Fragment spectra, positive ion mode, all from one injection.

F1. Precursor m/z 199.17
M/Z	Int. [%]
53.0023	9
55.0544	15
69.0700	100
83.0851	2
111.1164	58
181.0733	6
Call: Fragments with one fitting formula: 111.1164 C8H15+, 69.0700 C5H9+, 55.0544 C4H7+. Eluted at 792 s.

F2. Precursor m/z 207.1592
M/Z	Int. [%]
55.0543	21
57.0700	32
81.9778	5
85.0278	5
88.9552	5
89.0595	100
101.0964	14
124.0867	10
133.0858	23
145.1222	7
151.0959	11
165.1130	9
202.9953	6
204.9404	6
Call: Fragments with one fitting formula: 145.1222 C8H17O2+, 133.0858 C6H13O3+, 124.0867 C6H10N3+, 101.0964 C6H13O+, 89.0595 C4H9O2+, 57.0700 C4H9+. Eluted at 810 s.

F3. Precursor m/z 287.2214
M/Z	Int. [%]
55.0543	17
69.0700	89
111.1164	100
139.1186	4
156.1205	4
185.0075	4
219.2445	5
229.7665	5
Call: Fragments with one fitting formula: 111.1164 C8H15+, 69.0700 C5H9+, 55.0543 C4H7+. Eluted at 778 s.

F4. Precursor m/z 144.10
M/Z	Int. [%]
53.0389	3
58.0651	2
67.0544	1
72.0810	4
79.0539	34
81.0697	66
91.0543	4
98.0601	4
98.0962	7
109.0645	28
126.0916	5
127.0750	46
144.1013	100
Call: Fragments with one fitting formula: 127.0750 C7H11O2+, 98.0962 C6H12N+, 98.0601 C5H8NO+, 81.0697 C6H9+, 72.0810 C4H10N+. Eluted at 797 s.

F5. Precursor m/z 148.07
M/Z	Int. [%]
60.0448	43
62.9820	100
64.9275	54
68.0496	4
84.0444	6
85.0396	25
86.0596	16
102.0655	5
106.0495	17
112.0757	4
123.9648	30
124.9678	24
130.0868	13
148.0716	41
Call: Fragments with one fitting formula: 106.0495 C3H8NO3+, 85.0396 C3H5N2O+. Eluted at 794 s.

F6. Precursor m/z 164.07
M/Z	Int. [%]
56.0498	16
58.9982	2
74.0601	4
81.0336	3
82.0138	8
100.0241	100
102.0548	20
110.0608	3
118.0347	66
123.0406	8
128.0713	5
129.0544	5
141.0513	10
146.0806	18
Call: Fragments with one fitting formula: 102.0548 C4H8NO2+, 56.0498 C3H6N+. Eluted at 777 s.

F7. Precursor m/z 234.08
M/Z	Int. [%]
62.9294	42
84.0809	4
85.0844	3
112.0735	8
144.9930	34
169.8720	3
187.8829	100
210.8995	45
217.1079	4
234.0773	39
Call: Reads as inorganic or metal-containing ion. Estimated probability 0.80. Eluted at 789 s.

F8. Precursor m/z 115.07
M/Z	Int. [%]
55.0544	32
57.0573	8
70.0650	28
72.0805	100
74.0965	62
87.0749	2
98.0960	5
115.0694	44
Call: No confident match or formula. Eluted at 802 s.

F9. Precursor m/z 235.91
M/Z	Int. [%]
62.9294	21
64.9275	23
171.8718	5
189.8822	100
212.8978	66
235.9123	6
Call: Reads as inorganic or metal-containing ion. Estimated probability 0.80. Eluted at 794 s.

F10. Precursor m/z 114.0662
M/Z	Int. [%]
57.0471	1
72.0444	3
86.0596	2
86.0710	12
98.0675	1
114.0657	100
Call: Fragments with one fitting formula: 86.0710 C3H8N3+, 86.0596 C4H8NO+, 72.0444 C3H6NO+. Eluted at 800 s.

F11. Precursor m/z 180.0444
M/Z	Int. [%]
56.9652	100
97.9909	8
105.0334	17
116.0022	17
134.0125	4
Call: Likely calcium adduct ion: CaC6H10N3O+. Estimated probability 0.90. Eluted at 778 s.

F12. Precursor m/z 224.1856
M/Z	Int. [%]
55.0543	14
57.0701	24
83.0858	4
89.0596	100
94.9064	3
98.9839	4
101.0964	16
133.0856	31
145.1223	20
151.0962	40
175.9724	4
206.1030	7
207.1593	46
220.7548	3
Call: Unassigned. Eluted at 798 s.

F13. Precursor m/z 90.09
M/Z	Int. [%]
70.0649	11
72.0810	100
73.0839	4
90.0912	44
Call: Fragments with one fitting formula: 72.0810 C4H10N+. Eluted at 809 s.

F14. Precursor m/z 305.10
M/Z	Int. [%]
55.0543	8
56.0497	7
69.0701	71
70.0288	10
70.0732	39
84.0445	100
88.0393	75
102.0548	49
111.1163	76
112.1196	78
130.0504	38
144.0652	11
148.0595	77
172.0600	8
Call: Fragments with one fitting formula: 144.0652 C6H10NO3+, 130.0504 C5H8NO3+, 102.0548 C4H8NO2+, 88.0393 C3H6NO2+, 84.0445 C4H6NO+, 70.0288 C3H4NO+, 69.0701 C5H9+, 56.0497 C3H6N+, 55.0543 C4H7+. Eluted at 789 s.

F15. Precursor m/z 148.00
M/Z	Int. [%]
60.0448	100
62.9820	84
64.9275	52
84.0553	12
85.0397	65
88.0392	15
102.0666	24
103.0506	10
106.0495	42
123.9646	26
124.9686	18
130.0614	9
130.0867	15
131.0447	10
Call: Reads as inorganic or metal-containing ion. This scan alone may not settle the call. Estimated probability 0.78. Eluted at 800 s.

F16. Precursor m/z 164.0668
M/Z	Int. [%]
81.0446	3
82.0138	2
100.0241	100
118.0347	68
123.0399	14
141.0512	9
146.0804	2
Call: Likely magnesium adduct ion: MgC6H10N3O+. Estimated probability 0.56. Eluted at 810 s.

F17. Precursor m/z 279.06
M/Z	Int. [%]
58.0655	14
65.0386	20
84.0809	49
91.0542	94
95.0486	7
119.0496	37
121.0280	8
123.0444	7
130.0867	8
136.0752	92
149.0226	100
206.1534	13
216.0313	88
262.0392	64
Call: Fragments with one fitting formula: 123.0444 C7H7O2+, 121.0280 C7H5O2+, 91.0542 C7H7+, 84.0809 C5H10N+, 65.0386 C5H5+, 58.0655 C3H8N+. Eluted at 802 s.

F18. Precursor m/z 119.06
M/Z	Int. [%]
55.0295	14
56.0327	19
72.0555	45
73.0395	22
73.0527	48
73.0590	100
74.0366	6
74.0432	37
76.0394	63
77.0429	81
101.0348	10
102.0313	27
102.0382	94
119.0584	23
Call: Fragments with one fitting formula: 55.0295 C2H3N2+. Eluted at 784 s.

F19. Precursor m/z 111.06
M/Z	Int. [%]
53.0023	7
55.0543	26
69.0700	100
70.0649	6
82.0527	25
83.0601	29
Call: Unassigned. Eluted at 790 s.

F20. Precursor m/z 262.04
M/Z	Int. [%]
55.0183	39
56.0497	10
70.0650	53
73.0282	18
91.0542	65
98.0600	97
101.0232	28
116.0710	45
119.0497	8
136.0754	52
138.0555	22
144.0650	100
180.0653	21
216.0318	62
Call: Fragments with one fitting formula: 138.0555 C7H8NO2+, 116.0710 C5H10NO2+, 56.0497 C3H6N+, 55.0183 C3H3O+. Eluted at 798 s.

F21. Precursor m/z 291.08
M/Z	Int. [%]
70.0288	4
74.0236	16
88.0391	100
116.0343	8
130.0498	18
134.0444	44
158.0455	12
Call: Fragments with one fitting formula: 130.0498 C5H8NO3+, 116.0343 C4H6NO3+, 88.0391 C3H6NO2+, 74.0236 C2H4NO2+. Eluted at 801 s.

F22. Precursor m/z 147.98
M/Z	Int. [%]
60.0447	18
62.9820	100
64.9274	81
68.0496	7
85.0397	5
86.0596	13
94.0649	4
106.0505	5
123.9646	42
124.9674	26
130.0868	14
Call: Reads as inorganic or metal-containing ion. Estimated probability 0.80. Eluted at 809 s.

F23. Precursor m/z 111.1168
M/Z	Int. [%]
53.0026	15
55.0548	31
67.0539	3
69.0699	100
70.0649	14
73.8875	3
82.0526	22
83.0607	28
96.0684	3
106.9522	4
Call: Fragments with one fitting formula: 69.0699 C5H9+, 55.0548 C4H7+. Eluted at 798 s.

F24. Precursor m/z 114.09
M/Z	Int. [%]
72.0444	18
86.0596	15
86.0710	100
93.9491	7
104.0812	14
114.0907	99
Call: Fragments with one fitting formula: 86.0710 C3H8N3+, 86.0596 C4H8NO+, 72.0444 C3H6NO+. Eluted at 811 s.

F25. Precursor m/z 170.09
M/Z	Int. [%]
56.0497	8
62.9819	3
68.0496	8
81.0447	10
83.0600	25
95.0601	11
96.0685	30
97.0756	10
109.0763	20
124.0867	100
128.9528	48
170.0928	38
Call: Fragments with one fitting formula: 56.0497 C3H6N+. Eluted at 800 s.

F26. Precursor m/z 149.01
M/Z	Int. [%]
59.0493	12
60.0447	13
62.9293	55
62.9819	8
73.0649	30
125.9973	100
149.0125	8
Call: Fragments with one fitting formula: 60.0447 C2H6NO+. Eluted at 796 s.

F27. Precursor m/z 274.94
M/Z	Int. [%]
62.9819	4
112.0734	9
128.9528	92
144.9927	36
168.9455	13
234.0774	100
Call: Reads as inorganic or metal-containing ion. Estimated probability 0.80. Eluted at 806 s.

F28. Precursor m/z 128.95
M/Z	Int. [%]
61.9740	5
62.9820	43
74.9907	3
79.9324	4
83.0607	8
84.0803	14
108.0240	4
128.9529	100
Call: No confident match or formula. Eluted at 784 s.

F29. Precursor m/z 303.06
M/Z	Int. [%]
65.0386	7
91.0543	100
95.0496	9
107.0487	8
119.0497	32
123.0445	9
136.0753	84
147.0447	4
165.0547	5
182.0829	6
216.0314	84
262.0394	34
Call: Fragments with one fitting formula: 136.0753 C8H10NO+, 123.0445 C7H7O2+, 107.0487 C7H7O+, 95.0496 C6H7O+, 91.0543 C7H7+, 65.0386 C5H5+. Eluted at 803 s.

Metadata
Organism: Homo sapiens
Mass spectrometer: Q Exactive
Study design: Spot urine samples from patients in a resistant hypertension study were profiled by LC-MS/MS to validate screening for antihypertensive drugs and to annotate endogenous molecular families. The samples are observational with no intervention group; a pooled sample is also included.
Extract: chloroform/methanol/water (1:3:1)
Smoking: Smoker
Method: pHILIC, Q Exactive, positive mode MS/MS
Clinical group: resistant hypertension patients
Material: urine
Study: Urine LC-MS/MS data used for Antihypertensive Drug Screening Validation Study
